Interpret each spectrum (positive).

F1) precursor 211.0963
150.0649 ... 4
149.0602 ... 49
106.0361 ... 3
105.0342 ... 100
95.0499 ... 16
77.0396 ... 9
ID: Likely 2-(2-Hydroxyethoxy)ethyl benzoate, O=C(OCCOCCO)c1ccccc1 (C11H14O4, [M+H]+). Class: Benzene and substituted derivatives. Retention 269 s.
Candidates for C11H14O4 [M+H]+, with the chance of each: 2-(2-Hydroxyethoxy)ethyl benzoate, O=C(OCCOCCO)c1ccccc1: 0.75 | other: 0.25
Assigned peaks: m/z 149.0602 C9H9O2+ (C2H6O2 lost) | m/z 105.0342 C7H5O+ benzoyl | m/z 95.0499 C6H7O+ | m/z 77.0396 C6H5+ phenyl

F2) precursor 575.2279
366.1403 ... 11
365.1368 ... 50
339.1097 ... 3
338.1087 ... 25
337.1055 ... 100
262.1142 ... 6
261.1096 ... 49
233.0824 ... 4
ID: C31H36NaO9+; most likely C31H36O9 as [M+Na]+. No structure assigned. Retention 273 s.
Assigned peaks: m/z 233.0824 C13H13O4+

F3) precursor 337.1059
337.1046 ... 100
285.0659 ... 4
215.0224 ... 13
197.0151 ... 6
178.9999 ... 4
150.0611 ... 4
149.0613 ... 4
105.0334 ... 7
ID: Ion formula probably C18H18NaO5+. Retention 293 s.

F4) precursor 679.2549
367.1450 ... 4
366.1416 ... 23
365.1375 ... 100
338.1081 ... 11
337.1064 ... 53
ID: Ranked ion formulas (unconfirmed): C40H39O10+, score 0.17. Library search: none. Retention 300 s.

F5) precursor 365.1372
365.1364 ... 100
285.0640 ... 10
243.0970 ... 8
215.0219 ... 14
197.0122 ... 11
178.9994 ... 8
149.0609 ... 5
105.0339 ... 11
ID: Ion formula probably C20H22NaO5+. This scan alone may not settle the call. Retention 305 s.

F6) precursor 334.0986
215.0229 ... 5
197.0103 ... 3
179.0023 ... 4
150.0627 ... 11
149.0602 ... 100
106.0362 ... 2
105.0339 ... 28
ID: No confident formula. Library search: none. Retention 327 s.

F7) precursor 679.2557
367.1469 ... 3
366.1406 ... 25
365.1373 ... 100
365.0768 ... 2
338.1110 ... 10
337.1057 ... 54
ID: Ranked ion formulas (unconfirmed): C40H39O10+, score 0.22. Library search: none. Retention 331 s.

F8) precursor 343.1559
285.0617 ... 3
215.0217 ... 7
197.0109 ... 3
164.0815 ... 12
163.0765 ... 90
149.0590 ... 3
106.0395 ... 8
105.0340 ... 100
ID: Tentatively Di(propylene glycol) dibenzoate, CC(COCC(C)OC(=O)c1ccccc1)OC(=O)c1ccccc1 (C20H22O5, [M+H]+). Retention 344 s.
Candidates for C20H22O5 [M+H]+, with the chance of each: Di(propylene glycol) dibenzoate, CC(COCC(C)OC(=O)c1ccccc1)OC(=O)c1ccccc1: 0.60 | 2-(2-benzoyloxypropoxy)propyl benzoate, CC(COC(=O)c1ccccc1)OCC(C)OC(=O)c1ccccc1: 0.11 | 3-(3-benzoyloxypropoxy)propyl benzoate, O=C(OCCCOCCCOC(=O)c1ccccc1)c1ccccc1: 0.10 | 2-(1-benzoyloxypropan-2-yloxy)propyl benzoate, CC(COC(=O)c1ccccc1)OC(C)COC(=O)c1ccccc1: 0.09 | other: 0.10
Assigned peaks: m/z 163.0765 C10H11O2+ | m/z 105.0340 C7H5O+

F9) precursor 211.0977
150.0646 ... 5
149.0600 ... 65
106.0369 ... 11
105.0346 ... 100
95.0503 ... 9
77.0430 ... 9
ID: Likely 2-(2-Hydroxyethoxy)ethyl benzoate, O=C(OCCOCCO)c1ccccc1 (C11H14O4, [M+H]+). Class: Benzene and substituted derivatives. Retention 346 s.
Candidates for C11H14O4 [M+H]+, with the chance of each: 2-(2-Hydroxyethoxy)ethyl benzoate, O=C(OCCOCCO)c1ccccc1: 0.75 | other: 0.25
Assigned peaks: m/z 149.0600 C9H9O2+ (C2H6O2 lost) | m/z 105.0346 C7H5O+ benzoyl | m/z 95.0503 C6H7O+

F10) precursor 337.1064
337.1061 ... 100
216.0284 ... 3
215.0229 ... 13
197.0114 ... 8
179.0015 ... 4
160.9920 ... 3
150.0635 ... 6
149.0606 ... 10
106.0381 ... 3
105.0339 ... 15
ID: Likely Diethylene glycol dibenzoate, O=C(OCCOCCOC(=O)c1ccccc1)c1ccccc1 (C18H18O5, [M+Na]+). Retention 362 s.

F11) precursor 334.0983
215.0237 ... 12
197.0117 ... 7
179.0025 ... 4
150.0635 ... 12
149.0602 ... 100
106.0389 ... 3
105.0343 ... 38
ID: No confident formula. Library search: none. Retention 362 s.

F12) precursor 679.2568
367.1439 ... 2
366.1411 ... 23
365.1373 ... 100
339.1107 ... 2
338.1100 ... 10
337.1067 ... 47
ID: Ranked ion formulas (unconfirmed): C31H44NaO15+, score 0.09. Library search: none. Retention 364 s.

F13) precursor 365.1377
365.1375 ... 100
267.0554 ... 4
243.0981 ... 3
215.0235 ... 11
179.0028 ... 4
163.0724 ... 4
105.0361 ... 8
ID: Ion formula probably C20H22NaO5+. This scan alone may not settle the call. Retention 371 s.

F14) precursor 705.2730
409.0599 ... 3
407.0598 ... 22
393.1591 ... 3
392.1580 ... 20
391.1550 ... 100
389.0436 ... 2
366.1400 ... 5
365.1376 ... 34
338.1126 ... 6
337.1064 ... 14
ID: Ranked ion formulas (unconfirmed): C42H41O10+, score 0.15. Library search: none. Retention 383 s.

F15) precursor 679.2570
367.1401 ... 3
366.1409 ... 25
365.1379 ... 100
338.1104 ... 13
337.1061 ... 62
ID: Ranked ion formulas (unconfirmed): C40H39O10+, score 0.11. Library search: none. Retention 397 s.

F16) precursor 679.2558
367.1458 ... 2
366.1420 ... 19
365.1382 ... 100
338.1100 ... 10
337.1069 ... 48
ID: Ranked ion formulas (unconfirmed): C33H43O15+, score 0.19; C28H43N2O17+, score 0.11; C40H39O10+, score 0.11. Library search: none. Retention 398 s.

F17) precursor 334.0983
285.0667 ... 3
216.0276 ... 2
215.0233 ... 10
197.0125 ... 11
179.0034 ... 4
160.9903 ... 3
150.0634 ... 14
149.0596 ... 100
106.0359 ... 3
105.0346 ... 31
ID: No confident formula. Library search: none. Retention 400 s.

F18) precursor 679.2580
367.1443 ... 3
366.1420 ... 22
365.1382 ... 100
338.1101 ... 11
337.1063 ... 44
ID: Ranked ion formulas (unconfirmed): C31H44NaO15+, score 0.10; C28H43N2O17+, score 0.09. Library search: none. Retention 406 s.

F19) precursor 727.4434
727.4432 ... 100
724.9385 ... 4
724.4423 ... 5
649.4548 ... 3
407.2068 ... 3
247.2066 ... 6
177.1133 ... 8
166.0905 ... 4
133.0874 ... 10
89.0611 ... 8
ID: Fragments with one fitting formula: 89.0611 C4H9O2+. No confident formula. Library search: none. Retention 417 s.

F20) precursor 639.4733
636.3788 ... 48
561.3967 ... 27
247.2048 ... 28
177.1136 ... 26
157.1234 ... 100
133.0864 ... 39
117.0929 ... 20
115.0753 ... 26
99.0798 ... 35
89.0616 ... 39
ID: Fragments with one fitting formula: 117.0929 C6H13O2+, 89.0616 C4H9O2+. No confident formula. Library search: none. Retention 420 s.

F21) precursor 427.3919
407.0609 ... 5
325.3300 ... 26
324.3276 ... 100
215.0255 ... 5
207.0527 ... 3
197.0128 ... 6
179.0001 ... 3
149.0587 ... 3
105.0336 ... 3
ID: [M+H]+ of C25H50N2O3; a weak lead is carboxymethyl-dimethyl-[3-(octadecanoylamino)propyl]azanium, CCCCCCCCCCCCCCCCCC(=O)NCCC[N+](C)(C)CC(=O)[O-] or something close to it. Retention 431 s.
Candidates for C25H50N2O3 [M+H]+, with the chance of each: carboxymethyl-dimethyl-[3-(octadecanoylamino)propyl]azanium, CCCCCCCCCCCCCCCCCC(=O)NCCC[N+](C)(C)CC(=O)[O-]: 0.60 | CC(C)CCCCCCCCCCCCCCC(=O)NCCC[N+](C)(C)CC(=O)[O-]: 0.04 | other: 0.36
Assigned peaks: m/z 324.3276 C21H42NO+

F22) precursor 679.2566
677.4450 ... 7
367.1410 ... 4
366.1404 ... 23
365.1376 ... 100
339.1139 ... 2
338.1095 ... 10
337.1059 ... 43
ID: Ranked ion formulas (unconfirmed): C33H43O15+, score 0.26; C31H44NaO15+, score 0.08. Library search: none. Retention 444 s.

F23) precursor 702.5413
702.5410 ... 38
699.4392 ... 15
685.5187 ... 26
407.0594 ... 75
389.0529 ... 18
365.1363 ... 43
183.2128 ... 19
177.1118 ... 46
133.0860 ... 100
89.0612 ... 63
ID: Ion formula probably C35H76NO12+. Retention 447 s.
Candidates for C35H72O12 [M+NH4]+, with the chance of each: CCCCCCCCCCCCCOCCOCCOCCOCCOCCOCCOCCOCCOCCOCCOCCO: 0.34 | CC(C)CCCCCCCCCCOCCOCCOCCOCCOCCOCCOCCOCCOCCOCCOCCO: 0.04 | other: 0.62
Assigned peaks: m/z 702.5410 precursor | m/z 685.5187 C35H73O12+ (NH3 lost) | m/z 183.2128 C13H27+ | m/z 177.1118 C8H17O4+ | m/z 133.0860 C6H13O3+ | m/z 89.0612 C4H9O2+

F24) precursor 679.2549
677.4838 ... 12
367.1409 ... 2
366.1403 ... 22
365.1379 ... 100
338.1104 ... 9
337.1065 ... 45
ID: Ranked ion formulas (unconfirmed): C40H39O10+, score 0.15. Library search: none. Retention 450 s.

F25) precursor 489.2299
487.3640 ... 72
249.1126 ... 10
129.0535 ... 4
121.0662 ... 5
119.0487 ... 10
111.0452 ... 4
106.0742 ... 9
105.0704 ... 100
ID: Ion formula probably C30H33O6+. This ion alone may not settle the call. Retention 461 s.
Assigned peaks: m/z 249.1126 C14H17O4+ | m/z 121.0662 C8H9O+ | m/z 119.0487 C8H7O+ | m/z 105.0704 C8H9+

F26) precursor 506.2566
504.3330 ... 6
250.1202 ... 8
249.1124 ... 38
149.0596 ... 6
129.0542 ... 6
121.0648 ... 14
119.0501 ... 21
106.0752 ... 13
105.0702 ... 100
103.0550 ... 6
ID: [M+NH4]+ of C30H32O6; a weak lead is Cc1ccc(C2OCC(C3OC(c4ccc(C)cc4)OC4COC(c5ccc(C)cc5)OC43)O2)cc1 or something close to it. Retention 462 s.
Candidates for C30H32O6 [M+NH4]+, with the chance of each: Cc1ccc(C2OCC(C3OC(c4ccc(C)cc4)OC4COC(c5ccc(C)cc5)OC43)O2)cc1: 0.19 | other: 0.81
Assigned peaks: m/z 249.1124 C14H17O4+ | m/z 149.0596 C9H9O2+ | m/z 129.0542 C6H9O3+ | m/z 121.0648 C8H9O+ | m/z 119.0501 C8H7O+ | m/z 105.0702 C8H9+ | m/z 103.0550 C8H7+

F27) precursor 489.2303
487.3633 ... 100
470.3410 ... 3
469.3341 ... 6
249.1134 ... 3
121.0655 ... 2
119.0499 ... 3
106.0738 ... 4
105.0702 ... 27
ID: Ion formula probably C30H33O6+. This ion alone may not settle the call. Much of the strong signal is not assigned to this ion. Retention 463 s.

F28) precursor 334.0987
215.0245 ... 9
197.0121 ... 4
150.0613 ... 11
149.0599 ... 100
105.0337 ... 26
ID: No confident formula. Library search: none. Retention 466 s.

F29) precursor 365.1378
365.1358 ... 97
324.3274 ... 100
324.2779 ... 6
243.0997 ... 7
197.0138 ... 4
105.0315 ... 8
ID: Ion formula probably C20H22NaO5+. This scan alone may not settle the call. Much of the strong signal is not assigned to this ion. Retention 467 s.

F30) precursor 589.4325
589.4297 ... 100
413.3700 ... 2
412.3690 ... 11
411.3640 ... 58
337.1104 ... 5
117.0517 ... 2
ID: C30H62NaO9+; most likely C30H62O9 as [M+Na]+. No structure assigned. This ion alone may not settle the call. Retention 478 s.

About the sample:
Acquired on: maXis
Study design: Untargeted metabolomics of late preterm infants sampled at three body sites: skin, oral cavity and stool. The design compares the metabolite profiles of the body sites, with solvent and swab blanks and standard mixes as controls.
Run type: blank
Method: C18 RP-UPLC maXis Impact positive mode
Keywords: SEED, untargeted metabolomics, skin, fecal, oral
